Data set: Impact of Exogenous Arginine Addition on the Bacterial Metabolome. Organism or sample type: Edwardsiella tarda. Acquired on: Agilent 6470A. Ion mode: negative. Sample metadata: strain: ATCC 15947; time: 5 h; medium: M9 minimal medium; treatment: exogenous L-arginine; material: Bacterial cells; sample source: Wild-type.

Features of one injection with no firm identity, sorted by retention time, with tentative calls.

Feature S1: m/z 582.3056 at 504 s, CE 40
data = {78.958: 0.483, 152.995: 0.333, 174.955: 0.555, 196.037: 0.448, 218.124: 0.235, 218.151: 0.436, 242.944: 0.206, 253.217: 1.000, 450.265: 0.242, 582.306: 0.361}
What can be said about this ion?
Ion formula probably C26H49NO11P-. The spectrum may be mixed.
Peak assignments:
78.958 = O3P-
152.995 = C3H6O5P-
196.037 = C5H11NO5P-
253.217 = C16H29O2-
450.265 = C21H41NO7P-
582.306 = C26H49NO11P- precursor

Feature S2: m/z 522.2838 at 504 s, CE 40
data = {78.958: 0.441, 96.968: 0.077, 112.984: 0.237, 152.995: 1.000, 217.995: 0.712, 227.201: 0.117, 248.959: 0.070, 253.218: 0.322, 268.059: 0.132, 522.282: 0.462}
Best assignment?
Likely the lipid LPS 18:1 (C24H46NO9P, [M-H]-). The spectrum may be mixed.
Peak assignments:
78.958 = O3P-
96.968 = H2O4P-
152.995 = C3H6O5P-
227.201 = C14H27O2-
253.218 = C16H29O2-
522.282 = C24H45NO9P- precursor

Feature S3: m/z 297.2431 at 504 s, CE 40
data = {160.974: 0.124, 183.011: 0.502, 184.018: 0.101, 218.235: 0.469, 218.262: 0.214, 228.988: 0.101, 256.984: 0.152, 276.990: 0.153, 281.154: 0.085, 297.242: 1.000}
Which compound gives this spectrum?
Ion formula probably C18H33O3-. This spectrum alone may not be enough to confirm it. The spectrum may be mixed.

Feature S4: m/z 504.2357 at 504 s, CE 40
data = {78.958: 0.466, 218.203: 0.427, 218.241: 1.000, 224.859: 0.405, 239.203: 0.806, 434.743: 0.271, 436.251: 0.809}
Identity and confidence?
Ion formula probably C21H40NNaO9P-. This ion alone may not settle the call.

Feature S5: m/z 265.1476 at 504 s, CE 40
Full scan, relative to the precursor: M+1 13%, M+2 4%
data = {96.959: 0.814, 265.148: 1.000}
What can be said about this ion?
Likely formula C12H26O4S ([M-H]-, ion C12H25O4S-).
Peak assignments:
96.959 = HO4S-
265.148 = C12H25O4S- precursor
Possible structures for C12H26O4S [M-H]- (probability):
Dodecyl sulfate, CCCCCCCCCCCCOS(=O)(=O)O, p=0.26
dodecan-6-yl hydrogen sulfate, CCCCCCC(CCCCC)OS(=O)(=O)O, p=0.06
4-methylundecyl hydrogen sulfate, CCCCCCCC(C)CCCOS(=O)(=O)O, p=0.05
5-methylundecyl hydrogen sulfate, CCCCCCC(C)CCCCOS(=O)(=O)O, p=0.05
7-methylundecyl hydrogen sulfate, CCCCC(C)CCCCCCOS(=O)(=O)O, p=0.04
something else, p=0.54

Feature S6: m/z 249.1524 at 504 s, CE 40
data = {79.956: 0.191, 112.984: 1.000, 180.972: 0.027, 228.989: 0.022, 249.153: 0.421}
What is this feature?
The ion is C12H25O3S-. Some main peaks are unassigned, so the spectrum may be mixed. The spectrum may be mixed.

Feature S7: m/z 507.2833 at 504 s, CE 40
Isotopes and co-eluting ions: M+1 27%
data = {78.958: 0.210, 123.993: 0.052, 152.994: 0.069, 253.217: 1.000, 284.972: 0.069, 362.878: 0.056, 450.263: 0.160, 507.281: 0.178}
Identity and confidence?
Ion formula probably C23H44N2O8P-.
Peak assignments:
78.958 = O3P-
253.217 = C16H29O2-
450.263 = C21H41NO7P- loss of C2H3NO
507.281 = C23H44N2O8P- precursor
Possible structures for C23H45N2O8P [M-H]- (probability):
CCCCCCC=CCCCCCCCC(=O)OCC(COP(=O)(O)OCCN)OC(=O)CN (in silico), p=0.05
CCCCCCC=CCCCCCCCC(=O)OC(COC(=O)NC)COP(=O)(O)OCCN (in silico), p=0.04
CCCCCCC=CCCCCCCCC(=O)OCC(COP(=O)(O)OCCN)OC(=O)NC (in silico), p=0.04
something else, p=0.87

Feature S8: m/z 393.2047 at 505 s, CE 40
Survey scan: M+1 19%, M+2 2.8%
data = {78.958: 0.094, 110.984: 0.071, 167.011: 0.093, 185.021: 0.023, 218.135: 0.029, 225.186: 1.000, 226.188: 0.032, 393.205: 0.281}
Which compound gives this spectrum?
Likely formula C18H35O7P ([M-H]-, ion C18H34O7P-). Class: Glycerophospholipids.
Peak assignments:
78.958 = O3P-
110.984 = CH4O4P-
167.011 = C4H8O5P-
225.186 = C14H25O2-
393.205 = C18H34O7P- precursor
Possible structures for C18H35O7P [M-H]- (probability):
CCCCC=CCCCCCCCC(=O)OCC(O)COP(=O)(O)OC (in silico), p=0.11
CCCCC=CCCCCCCCC(=O)OC(CO)COP(=O)(O)OC (in silico), p=0.07
something else, p=0.82

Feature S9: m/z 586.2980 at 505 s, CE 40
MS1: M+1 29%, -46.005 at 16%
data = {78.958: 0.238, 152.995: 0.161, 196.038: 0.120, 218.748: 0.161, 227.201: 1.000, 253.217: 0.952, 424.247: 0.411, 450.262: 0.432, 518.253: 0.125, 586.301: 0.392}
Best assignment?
Ion formula probably C25H49NO12P-. This ion alone may not settle the call.
Peak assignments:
78.958 = O3P-
152.995 = C3H6O5P-
227.201 = C14H27O2-
253.217 = C16H29O2-
424.247 = C19H39NO7P-
450.262 = C21H41NO7P-
518.253 = C24H41NO9P- loss of CH8O3
586.301 = C25H49NO12P- precursor

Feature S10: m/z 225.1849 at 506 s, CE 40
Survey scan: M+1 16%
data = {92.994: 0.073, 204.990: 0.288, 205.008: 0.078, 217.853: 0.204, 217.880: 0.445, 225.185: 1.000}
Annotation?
Ion formula probably C14H25O2-. A better scan would help confirm this.

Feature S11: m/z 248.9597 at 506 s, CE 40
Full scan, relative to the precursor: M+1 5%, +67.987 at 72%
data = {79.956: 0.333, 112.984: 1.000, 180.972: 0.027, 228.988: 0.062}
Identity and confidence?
The ion is C10H2O6P-. Possibly formed in the source. Some main peaks are unassigned, so the spectrum may be mixed.

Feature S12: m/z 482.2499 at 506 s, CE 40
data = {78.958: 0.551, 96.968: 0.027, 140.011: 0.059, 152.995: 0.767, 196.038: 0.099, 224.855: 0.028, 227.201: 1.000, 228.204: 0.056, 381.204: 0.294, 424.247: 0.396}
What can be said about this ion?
Ion formula probably C21H41NO9P-. Class: Glycerophospholipids. The spectrum may be mixed.
Peak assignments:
78.958 = O3P-
140.011 = C2H7NO4P-
152.995 = C3H6O5P-
196.038 = C5H11NO5P-
227.201 = C14H27O2-
381.204 = C17H34O7P-
424.247 = C19H39NO7P- loss of C2H2O2

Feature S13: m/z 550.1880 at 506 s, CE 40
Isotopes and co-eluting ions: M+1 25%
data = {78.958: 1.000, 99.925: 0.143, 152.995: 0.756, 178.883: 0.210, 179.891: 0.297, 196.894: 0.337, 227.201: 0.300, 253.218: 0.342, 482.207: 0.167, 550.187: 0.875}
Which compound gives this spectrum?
Not annotated.

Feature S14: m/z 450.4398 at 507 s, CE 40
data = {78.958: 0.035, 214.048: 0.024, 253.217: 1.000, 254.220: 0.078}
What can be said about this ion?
Tentative formulas, best first: C28H56N3O- 0.37. The spectrum may be mixed.

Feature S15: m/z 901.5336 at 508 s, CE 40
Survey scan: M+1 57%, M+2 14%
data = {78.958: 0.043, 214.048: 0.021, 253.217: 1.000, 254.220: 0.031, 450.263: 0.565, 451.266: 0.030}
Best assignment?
Ion formula probably C42H83N2O14P2-.
Peak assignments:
78.958 = O3P-
253.217 = C16H29O2-
